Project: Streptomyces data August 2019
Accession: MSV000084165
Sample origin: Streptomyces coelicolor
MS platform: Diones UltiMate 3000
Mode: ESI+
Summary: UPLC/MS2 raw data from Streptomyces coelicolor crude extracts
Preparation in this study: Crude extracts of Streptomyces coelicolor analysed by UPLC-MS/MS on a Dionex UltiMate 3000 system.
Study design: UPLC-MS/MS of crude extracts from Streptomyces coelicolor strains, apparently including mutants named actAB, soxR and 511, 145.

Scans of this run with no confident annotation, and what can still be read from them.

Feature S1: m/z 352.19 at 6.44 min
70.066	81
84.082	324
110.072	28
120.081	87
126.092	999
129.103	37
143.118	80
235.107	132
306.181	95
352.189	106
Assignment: By mass alone: 84.082 C5H10N+, 70.066 C4H8N+. No formula scored well. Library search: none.

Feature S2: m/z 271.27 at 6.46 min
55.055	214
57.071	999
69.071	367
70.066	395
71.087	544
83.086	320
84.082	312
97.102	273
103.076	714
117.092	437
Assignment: By mass alone: 71.087 C5H11+, 70.066 C4H8N+, 69.071 C5H9+, 57.071 C4H9+, 55.055 C4H7+. No formula scored well. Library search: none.

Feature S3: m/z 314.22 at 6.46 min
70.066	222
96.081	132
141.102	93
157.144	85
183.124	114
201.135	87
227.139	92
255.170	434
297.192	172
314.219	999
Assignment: By mass alone: 96.081 C6H10N+, 70.066 C4H8N+. No formula scored well. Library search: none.

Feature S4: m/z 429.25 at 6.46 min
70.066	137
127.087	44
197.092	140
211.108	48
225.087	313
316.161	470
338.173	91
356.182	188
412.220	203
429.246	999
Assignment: By mass alone: 70.066 C4H8N+. No formula scored well. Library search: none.

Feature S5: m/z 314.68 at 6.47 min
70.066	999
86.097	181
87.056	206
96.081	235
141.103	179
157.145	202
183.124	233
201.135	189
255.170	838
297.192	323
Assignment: By mass alone: 96.081 C6H10N+, 87.056 C3H7N2O+, 86.097 C5H12N+, 70.066 C4H8N+. No formula scored well. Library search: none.

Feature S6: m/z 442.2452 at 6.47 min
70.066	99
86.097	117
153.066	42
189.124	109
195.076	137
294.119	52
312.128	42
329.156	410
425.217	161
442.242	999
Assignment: By mass alone: 86.097 C5H12N+, 70.066 C4H8N+. No formula scored well. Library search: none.

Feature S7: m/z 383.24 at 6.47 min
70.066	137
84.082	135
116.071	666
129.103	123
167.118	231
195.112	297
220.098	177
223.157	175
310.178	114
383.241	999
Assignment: By mass alone: 116.071 C5H10NO2+, 84.082 C5H10N+, 70.066 C4H8N+. No formula scored well. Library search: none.

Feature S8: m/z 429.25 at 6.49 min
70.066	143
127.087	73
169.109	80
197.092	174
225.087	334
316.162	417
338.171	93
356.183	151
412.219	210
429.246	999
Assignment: By mass alone: 70.066 C4H8N+. No formula scored well. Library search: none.

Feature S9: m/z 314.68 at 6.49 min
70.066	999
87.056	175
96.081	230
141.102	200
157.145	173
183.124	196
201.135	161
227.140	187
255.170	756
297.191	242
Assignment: By mass alone: 96.081 C6H10N+, 87.056 C3H7N2O+, 70.066 C4H8N+. No formula scored well. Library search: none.

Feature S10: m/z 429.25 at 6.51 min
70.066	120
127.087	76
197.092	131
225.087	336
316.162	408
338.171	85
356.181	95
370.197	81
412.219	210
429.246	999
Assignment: By mass alone: 70.066 C4H8N+. No formula scored well. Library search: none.

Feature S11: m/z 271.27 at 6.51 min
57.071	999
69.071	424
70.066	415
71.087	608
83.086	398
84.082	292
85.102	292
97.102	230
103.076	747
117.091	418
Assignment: By mass alone: 71.087 C5H11+, 70.066 C4H8N+, 69.071 C5H9+, 57.071 C4H9+. No formula scored well. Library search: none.

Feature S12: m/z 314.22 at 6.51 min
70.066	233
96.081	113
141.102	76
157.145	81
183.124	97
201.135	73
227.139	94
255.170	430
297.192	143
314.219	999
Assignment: By mass alone: 96.081 C6H10N+, 70.066 C4H8N+. No formula scored well. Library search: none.

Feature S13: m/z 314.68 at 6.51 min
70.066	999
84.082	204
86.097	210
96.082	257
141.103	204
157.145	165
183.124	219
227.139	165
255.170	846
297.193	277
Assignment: By mass alone: 96.082 C6H10N+, 86.097 C5H12N+, 84.082 C5H10N+, 70.066 C4H8N+. No formula scored well. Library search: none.

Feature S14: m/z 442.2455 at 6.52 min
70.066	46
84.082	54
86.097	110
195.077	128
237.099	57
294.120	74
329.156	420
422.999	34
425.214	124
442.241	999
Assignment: By mass alone: 86.097 C5H12N+, 84.082 C5H10N+, 70.066 C4H8N+. No formula scored well. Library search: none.

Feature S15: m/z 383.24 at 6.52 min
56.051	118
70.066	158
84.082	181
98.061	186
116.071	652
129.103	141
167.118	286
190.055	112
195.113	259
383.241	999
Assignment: By mass alone: 116.071 C5H10NO2+, 84.082 C5H10N+, 70.066 C4H8N+, 56.051 C3H6N+. No formula scored well. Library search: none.

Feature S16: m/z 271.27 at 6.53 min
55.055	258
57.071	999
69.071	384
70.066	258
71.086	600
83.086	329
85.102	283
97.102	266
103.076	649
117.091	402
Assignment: By mass alone: 71.086 C5H11+, 70.066 C4H8N+, 69.071 C5H9+, 57.071 C4H9+, 55.055 C4H7+. No formula scored well. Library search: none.

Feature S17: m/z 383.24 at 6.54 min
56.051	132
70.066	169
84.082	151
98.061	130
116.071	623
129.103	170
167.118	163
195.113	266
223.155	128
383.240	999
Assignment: By mass alone: 116.071 C5H10NO2+, 84.082 C5H10N+, 70.066 C4H8N+, 56.051 C3H6N+. No formula scored well. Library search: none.

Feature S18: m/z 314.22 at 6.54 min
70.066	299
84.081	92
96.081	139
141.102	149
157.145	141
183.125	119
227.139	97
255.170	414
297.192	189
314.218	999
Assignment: By mass alone: 96.081 C6H10N+, 84.081 C5H10N+, 70.066 C4H8N+. No formula scored well. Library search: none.

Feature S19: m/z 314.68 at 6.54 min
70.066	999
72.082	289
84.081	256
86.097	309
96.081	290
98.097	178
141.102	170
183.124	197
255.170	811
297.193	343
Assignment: By mass alone: 98.097 C6H12N+, 96.081 C6H10N+, 86.097 C5H12N+, 84.081 C5H10N+, 72.082 C4H10N+, 70.066 C4H8N+. No formula scored well. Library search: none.

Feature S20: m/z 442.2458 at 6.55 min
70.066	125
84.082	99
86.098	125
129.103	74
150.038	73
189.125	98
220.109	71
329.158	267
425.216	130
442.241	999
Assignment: By mass alone: 86.098 C5H12N+, 84.082 C5H10N+, 70.066 C4H8N+. No formula scored well. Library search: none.

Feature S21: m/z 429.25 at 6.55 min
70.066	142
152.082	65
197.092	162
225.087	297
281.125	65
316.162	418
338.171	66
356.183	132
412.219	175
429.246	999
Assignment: By mass alone: 70.066 C4H8N+. No formula scored well. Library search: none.

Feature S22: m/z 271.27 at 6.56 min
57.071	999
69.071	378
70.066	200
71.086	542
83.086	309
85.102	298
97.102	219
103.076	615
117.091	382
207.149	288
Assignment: By mass alone: 71.086 C5H11+, 70.066 C4H8N+, 69.071 C5H9+, 57.071 C4H9+. No formula scored well. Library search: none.

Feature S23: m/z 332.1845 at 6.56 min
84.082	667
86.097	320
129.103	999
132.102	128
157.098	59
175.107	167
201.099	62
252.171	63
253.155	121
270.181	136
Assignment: By mass alone: 86.097 C5H12N+, 84.082 C5H10N+. No formula scored well. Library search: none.

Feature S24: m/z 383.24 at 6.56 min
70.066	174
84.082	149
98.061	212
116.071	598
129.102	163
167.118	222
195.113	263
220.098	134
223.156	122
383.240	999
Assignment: By mass alone: 116.071 C5H10NO2+, 84.082 C5H10N+, 70.066 C4H8N+. No formula scored well. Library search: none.

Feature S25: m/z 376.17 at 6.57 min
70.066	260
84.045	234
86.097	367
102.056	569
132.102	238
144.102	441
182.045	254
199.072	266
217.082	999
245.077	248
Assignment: By mass alone: 102.056 C4H8NO2+, 86.097 C5H12N+, 84.045 C4H6NO+, 70.066 C4H8N+. No formula scored well. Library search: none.

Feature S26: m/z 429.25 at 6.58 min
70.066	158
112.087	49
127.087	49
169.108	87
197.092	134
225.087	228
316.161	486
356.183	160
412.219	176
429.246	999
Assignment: By mass alone: 70.066 C4H8N+. No formula scored well. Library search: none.

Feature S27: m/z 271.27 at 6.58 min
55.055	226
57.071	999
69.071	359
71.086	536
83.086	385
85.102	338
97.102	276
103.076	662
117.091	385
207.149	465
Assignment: By mass alone: 71.086 C5H11+, 69.071 C5H9+, 57.071 C4H9+, 55.055 C4H7+. No formula scored well. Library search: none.

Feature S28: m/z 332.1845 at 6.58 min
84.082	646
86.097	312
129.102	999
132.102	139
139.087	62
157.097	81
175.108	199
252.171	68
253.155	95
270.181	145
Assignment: By mass alone: 86.097 C5H12N+, 84.082 C5H10N+. No formula scored well. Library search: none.

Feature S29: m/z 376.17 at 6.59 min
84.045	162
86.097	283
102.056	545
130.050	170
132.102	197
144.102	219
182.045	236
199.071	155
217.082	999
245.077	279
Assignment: By mass alone: 130.050 C5H8NO3+, 102.056 C4H8NO2+, 86.097 C5H12N+, 84.045 C4H6NO+. No formula scored well. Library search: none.

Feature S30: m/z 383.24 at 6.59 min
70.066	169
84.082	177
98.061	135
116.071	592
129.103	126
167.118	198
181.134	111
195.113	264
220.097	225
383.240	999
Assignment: By mass alone: 116.071 C5H10NO2+, 84.082 C5H10N+, 70.066 C4H8N+. No formula scored well. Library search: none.

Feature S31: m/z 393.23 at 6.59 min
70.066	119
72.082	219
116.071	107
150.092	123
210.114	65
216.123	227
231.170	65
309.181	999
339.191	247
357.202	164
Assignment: By mass alone: 116.071 C5H10NO2+, 72.082 C4H10N+, 70.066 C4H8N+. No formula scored well. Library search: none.

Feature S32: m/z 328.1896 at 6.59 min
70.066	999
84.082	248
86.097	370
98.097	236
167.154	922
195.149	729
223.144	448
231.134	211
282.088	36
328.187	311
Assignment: By mass alone: 98.097 C6H12N+, 86.097 C5H12N+, 84.082 C5H10N+, 70.066 C4H8N+. No formula scored well. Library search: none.

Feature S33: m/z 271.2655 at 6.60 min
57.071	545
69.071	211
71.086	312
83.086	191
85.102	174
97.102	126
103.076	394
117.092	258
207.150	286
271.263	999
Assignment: By mass alone: 97.102 C7H13+, 85.102 C6H13+, 83.086 C6H11+, 71.086 C5H11+, 69.071 C5H9+, 57.071 C4H9+. No formula scored well. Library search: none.

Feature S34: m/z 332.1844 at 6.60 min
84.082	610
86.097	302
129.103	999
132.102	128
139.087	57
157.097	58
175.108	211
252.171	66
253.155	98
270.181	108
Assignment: By mass alone: 86.097 C5H12N+, 84.082 C5H10N+. No formula scored well. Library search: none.
